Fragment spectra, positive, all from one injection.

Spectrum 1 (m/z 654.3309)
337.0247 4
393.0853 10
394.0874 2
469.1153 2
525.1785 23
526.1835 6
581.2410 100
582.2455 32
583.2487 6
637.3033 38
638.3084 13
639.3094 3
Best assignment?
Best ion formula, uncertain: C33H54NO8P2+. The call may need more than this one scan. Observed at 500 s.
Ranked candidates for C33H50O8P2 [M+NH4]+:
CC(C)(C)c1ccc(OP2(=O)OCC3(CO2)COP(=O)(Oc2ccc(C(C)(C)C)cc2C(C)(C)C)OC3)c(C(C)(C)C)c1, p=0.34
other, p=0.66

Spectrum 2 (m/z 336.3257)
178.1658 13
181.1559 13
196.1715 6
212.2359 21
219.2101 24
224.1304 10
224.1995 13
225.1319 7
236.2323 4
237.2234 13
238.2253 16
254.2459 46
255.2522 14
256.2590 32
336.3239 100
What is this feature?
The ion is C22H42NO+. This scan alone may not settle the call. Observed at 519 s.

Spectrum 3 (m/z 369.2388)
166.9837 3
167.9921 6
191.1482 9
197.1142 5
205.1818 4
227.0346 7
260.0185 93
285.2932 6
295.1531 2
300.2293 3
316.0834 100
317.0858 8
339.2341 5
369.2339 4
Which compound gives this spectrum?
The ion is C22H34NaO3+. This ion alone may not settle the call. Much of the strong signal is not assigned to this ion. Observed at 515 s.

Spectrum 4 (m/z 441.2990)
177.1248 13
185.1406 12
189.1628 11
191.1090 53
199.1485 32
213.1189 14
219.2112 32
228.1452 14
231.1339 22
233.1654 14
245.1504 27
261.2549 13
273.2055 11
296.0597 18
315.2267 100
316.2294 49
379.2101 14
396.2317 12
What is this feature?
Best ion formula, uncertain: C28H41O4+. Much of the strong signal is not assigned to this ion. Observed at 512 s.

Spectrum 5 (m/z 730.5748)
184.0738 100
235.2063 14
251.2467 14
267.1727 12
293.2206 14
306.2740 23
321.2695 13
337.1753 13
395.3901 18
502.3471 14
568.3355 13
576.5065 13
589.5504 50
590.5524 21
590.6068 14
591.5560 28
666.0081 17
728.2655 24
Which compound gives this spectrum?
Best ion formula, uncertain: C41H81NO7P+. Observed at 517 s.

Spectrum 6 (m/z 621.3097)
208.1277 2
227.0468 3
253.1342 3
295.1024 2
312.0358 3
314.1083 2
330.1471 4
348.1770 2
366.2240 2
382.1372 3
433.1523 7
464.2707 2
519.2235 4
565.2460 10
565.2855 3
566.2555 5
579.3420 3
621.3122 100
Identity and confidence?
Losses from the precursor: C4H8 to 565.2460. Observed at 502 s.

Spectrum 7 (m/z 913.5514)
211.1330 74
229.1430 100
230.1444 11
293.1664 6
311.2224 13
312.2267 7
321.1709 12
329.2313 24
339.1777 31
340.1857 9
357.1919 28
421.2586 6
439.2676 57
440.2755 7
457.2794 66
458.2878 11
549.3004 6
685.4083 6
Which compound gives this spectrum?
Best ion formula, uncertain: C48H81O16+. Observed at 519 s.

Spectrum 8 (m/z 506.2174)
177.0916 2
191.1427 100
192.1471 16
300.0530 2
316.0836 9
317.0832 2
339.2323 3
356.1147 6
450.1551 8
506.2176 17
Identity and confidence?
Best ion formula, uncertain: C30H36NO2S2+. Observed at 515 s.

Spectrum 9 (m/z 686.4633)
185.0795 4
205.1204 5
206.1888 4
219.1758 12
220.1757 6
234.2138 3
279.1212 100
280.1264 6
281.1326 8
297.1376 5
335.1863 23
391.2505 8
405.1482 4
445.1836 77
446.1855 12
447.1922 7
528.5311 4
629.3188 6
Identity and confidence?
C40H64NO8+; most likely C40H60O8 as [M+NH4]+. No structure assigned. Class: Benzene and substituted derivatives. Observed at 535 s.
Ranked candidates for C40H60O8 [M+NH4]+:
CC(COC=O)(COC(=O)CCc1cc(C(C)(C)C)c(O)c(C(C)(C)C)c1)COC(=O)CCc1cc(C(C)(C)C)c(O)c(C(C)(C)C)c1, p=0.08
CC(C)(C)c1cc(CCC(=O)OCC2(COC(=O)CCc3cc(C(C)(C)C)c(O)c(C(C)(C)C)c3)COCOC2)cc(C(C)(C)C)c1O (in silico), p=0.04
other, p=0.88

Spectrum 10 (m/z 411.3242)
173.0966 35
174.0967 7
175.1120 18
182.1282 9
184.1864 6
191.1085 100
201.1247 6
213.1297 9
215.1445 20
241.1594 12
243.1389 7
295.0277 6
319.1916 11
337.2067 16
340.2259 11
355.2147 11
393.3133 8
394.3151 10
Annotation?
Best ion formula, uncertain: C28H43O2+. Observed at 510 s.

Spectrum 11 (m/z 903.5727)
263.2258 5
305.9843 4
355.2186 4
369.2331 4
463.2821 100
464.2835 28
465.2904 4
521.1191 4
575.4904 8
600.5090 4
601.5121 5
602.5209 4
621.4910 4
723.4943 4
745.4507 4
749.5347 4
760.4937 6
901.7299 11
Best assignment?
C56H80NaO8+; most likely C28H40O4 as [2M+Na]+. No structure assigned. This ion alone may not settle the call. Observed at 513 s.

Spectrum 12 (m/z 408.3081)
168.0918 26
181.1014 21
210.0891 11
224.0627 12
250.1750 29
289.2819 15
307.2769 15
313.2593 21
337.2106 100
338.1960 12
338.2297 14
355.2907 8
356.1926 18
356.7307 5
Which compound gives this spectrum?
Best ion formula, uncertain: C22H43NNaO4+. This scan alone may not settle the call. Much of the strong signal is not assigned to this ion. Observed at 503 s.

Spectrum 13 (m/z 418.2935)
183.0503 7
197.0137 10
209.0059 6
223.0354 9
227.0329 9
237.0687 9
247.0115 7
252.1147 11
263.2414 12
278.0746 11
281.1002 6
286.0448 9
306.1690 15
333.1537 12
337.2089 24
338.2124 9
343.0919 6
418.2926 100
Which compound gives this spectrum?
Best ion formula, uncertain: C25H40NO4+. This scan alone may not settle the call. Observed at 502 s.

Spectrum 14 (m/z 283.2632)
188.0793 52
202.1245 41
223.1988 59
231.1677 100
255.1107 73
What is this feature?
Best ion formula, uncertain: C18H35O2+. Much of the strong signal is not assigned to this ion. Observed at 514 s.

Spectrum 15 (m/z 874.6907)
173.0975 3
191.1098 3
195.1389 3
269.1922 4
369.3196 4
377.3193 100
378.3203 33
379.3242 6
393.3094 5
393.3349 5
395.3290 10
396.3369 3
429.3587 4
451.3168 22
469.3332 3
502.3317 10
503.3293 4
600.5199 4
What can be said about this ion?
Best ion formula, uncertain: C56H92NO6+. Observed at 536 s.

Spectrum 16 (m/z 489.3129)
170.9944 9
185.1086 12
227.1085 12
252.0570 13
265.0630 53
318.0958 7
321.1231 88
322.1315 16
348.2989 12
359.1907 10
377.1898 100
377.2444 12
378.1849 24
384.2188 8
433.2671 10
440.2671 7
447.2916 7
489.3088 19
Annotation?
Best ion formula, uncertain: C29H46O4P+. This scan alone may not settle the call. Observed at 528 s.

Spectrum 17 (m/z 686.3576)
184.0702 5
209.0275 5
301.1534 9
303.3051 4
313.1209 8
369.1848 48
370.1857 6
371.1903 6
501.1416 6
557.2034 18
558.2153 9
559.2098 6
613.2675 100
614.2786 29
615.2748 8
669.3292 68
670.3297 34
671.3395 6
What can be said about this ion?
C34H58NO9P2+; most likely C34H54O9P2 as [M+NH4]+. No structure assigned. This scan alone may not settle the call. Observed at 511 s.

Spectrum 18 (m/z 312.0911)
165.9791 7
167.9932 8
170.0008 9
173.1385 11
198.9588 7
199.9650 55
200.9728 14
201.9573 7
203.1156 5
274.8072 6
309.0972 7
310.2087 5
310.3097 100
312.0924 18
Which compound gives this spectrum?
The ion is C15H22NS3+. This scan alone may not settle the call. Observed at 536 s.

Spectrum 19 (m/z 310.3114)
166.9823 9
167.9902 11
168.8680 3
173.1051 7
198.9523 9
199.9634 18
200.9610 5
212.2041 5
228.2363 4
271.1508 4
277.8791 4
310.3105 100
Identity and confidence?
Best ion formula, uncertain: C20H40NO+. This scan alone may not settle the call. Observed at 535 s.

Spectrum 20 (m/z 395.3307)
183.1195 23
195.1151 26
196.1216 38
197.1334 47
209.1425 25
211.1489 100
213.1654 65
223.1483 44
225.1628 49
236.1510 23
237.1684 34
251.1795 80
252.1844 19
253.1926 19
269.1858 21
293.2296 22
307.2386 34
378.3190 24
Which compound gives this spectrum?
Best ion formula, uncertain: C28H43O+. This scan alone may not settle the call. Observed at 535 s.

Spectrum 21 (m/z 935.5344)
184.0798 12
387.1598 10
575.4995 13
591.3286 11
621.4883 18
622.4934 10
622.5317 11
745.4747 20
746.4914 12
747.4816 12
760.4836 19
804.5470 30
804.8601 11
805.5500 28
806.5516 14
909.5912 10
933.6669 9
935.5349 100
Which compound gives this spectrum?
Best ion formula, uncertain: C48H80NaO16+. This ion alone may not settle the call. Observed at 524 s.

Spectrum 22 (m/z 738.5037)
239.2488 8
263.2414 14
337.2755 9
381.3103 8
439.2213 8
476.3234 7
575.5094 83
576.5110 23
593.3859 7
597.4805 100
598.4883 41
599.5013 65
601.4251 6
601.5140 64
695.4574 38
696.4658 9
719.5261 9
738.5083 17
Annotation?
Best ion formula, uncertain: C39H74NNaO8P+. Observed at 522 s.

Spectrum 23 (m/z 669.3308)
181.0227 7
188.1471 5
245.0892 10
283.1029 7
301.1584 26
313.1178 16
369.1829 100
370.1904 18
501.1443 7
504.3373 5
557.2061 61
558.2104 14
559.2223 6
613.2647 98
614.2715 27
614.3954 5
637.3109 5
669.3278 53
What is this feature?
Best ion formula, uncertain: C34H55O9P2+. This ion alone may not settle the call. Observed at 511 s.

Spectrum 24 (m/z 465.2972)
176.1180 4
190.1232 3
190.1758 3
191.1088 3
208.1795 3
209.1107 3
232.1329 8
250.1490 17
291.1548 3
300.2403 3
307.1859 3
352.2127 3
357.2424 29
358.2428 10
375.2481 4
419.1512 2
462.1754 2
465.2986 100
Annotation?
Best ion formula, uncertain: C28H42NaO4+. This ion alone may not settle the call. Observed at 521 s.

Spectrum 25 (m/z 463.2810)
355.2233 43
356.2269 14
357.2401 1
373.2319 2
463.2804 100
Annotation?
C28H40NaO4+; most likely C28H40O4 as [M+Na]+. No structure assigned. Observed at 512 s.
Ranked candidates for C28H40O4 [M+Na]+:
Jiangxienone, CC(C)C(C)C=CC(C)C1CCC2C(=CC(=O)OC3(C)CCC=CC3=O)C(=O)CCC21C, p=0.48
other, p=0.52

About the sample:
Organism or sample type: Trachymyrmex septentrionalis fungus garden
Acquired on: maXis
Sample: material: fungus garden; method: C18 reversed phase, ESI, maXis Q-TOF; extract: dichloromethane/methanol
Study: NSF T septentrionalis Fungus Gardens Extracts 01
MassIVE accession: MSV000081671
